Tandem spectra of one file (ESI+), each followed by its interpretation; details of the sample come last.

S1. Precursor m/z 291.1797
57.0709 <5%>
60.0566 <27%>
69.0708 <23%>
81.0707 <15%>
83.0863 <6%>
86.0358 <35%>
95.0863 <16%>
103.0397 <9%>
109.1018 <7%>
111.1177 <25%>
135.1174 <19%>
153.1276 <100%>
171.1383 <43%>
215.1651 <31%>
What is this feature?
Small ions: 135.1174 C10H15+, 111.1177 C8H15+, 109.1018 C8H13+, 103.0397 C4H7O3+, 95.0863 C7H11+, 83.0863 C6H11+, 81.0707 C6H9+, 69.0708 C5H9+, 57.0709 C4H9+. Observed at 400 s.

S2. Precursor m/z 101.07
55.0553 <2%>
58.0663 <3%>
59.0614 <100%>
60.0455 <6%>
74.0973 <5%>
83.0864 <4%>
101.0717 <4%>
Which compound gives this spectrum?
Small ions: 59.0614 C2H7N2+. Observed at 401 s.

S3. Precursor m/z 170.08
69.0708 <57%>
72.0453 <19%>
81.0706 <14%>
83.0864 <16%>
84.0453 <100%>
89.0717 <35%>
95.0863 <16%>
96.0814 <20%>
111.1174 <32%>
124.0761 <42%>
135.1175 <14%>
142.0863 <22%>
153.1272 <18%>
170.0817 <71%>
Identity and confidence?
Small ions: 96.0814 C6H10N+, 95.0863 C7H11+, 89.0717 C3H9N2O+, 81.0706 C6H9+, 72.0453 C3H6NO+, 69.0708 C5H9+. Observed at 401 s.

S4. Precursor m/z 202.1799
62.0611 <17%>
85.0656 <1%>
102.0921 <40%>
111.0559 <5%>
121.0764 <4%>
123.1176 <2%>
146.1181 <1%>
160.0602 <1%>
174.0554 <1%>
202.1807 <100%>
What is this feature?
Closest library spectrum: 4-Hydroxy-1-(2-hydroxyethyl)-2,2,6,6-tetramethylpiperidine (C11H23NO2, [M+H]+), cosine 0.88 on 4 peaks; too weak to name it. Small ions: 62.0611 C2H8NO+. Observed at 402 s.

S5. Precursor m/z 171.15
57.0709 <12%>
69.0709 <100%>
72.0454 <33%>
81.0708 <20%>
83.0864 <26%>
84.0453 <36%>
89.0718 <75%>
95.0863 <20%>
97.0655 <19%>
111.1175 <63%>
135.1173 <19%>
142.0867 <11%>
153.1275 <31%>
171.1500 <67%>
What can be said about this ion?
Small ions: 111.1175 C8H15+, 95.0863 C7H11+, 89.0718 C3H9N2O+, 84.0453 C4H6NO+, 83.0864 C6H11+, 81.0708 C6H9+, 72.0454 C3H6NO+, 69.0709 C5H9+, 57.0709 C4H9+. Observed at 403 s.

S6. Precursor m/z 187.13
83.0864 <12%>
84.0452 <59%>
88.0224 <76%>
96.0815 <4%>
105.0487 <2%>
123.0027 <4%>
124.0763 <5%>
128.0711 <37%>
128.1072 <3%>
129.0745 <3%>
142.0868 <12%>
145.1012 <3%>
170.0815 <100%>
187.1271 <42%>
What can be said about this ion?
Not annotated. Observed at 405 s.

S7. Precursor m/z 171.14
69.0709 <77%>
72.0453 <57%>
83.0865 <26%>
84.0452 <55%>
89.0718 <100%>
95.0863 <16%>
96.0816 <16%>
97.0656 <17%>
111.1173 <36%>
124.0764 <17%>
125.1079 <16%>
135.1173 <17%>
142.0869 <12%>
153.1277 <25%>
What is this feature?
Small ions: 111.1173 C8H15+, 97.0656 C6H9O+, 95.0863 C7H11+, 83.0865 C6H11+, 69.0709 C5H9+. Observed at 409 s.

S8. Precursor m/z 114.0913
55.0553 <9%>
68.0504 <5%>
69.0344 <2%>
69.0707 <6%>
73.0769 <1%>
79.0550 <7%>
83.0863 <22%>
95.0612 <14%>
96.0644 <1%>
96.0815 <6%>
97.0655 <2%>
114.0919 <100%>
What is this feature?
Small ions: 97.0655 C6H9O+, 96.0815 C6H10N+, 83.0863 C6H11+, 69.0707 C5H9+, 69.0344 C4H5O+, 68.0504 C4H6N+, 55.0553 C4H7+. Observed at 411 s.

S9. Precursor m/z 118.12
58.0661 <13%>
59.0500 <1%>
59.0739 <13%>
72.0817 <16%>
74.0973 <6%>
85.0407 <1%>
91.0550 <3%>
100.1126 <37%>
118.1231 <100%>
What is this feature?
Not annotated. Observed at 414 s.

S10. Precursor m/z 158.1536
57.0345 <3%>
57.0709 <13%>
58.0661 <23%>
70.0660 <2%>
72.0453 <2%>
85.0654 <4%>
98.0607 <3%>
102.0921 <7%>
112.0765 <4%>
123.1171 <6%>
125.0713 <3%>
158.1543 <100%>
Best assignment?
Small ions: 102.0921 C5H12NO+, 72.0453 C3H6NO+, 70.0660 C4H8N+, 58.0661 C3H8N+, 57.0709 C4H9+, 57.0345 C3H5O+. Observed at 415 s.

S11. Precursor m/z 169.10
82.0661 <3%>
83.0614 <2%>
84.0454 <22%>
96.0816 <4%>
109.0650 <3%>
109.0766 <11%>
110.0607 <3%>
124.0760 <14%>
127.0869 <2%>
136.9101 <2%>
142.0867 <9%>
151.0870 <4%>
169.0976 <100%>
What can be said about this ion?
Small ions: 96.0816 C6H10N+, 84.0454 C4H6NO+, 83.0614 C4H7N2+, 82.0661 C5H8N+. Observed at 416 s.

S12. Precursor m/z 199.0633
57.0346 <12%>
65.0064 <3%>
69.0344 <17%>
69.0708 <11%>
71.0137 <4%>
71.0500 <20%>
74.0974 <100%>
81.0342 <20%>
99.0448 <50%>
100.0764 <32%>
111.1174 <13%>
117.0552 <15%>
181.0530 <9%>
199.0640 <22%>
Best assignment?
Small ions: 81.0342 C5H5O+, 71.0500 C4H7O+, 69.0708 C5H9+, 69.0344 C4H5O+, 57.0346 C3H5O+. Observed at 416 s.

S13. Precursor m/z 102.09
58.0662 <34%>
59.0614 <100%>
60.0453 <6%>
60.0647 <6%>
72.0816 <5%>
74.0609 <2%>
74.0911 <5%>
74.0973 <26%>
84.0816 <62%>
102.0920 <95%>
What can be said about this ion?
Small ions: 59.0614 C2H7N2+, 58.0662 C3H8N+. Observed at 417 s.

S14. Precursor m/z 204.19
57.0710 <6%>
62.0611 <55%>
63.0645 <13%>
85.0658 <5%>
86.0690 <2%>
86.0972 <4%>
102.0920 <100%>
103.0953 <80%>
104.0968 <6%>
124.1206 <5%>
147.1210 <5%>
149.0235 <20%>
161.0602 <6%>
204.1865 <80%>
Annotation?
Not annotated. Observed at 417 s.

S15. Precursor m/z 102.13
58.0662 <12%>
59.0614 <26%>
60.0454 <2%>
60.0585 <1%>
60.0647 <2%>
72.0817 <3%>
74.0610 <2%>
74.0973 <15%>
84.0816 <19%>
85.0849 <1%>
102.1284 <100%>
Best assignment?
Small ions: 74.0973 C4H12N+, 72.0817 C4H10N+, 58.0662 C3H8N+. Observed at 418 s.

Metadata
Organism: Sphingomonas_sp
Acquired on: Q Exactive
Preparation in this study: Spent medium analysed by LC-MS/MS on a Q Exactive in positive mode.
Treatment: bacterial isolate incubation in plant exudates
Method: Q Exactive, positive mode, LC-MS/MS
Material: spent medium
Strain: URHD0057
Dataset: Avena isolates exudates uptake
Keywords: Avena, isolates, exudates, uptake
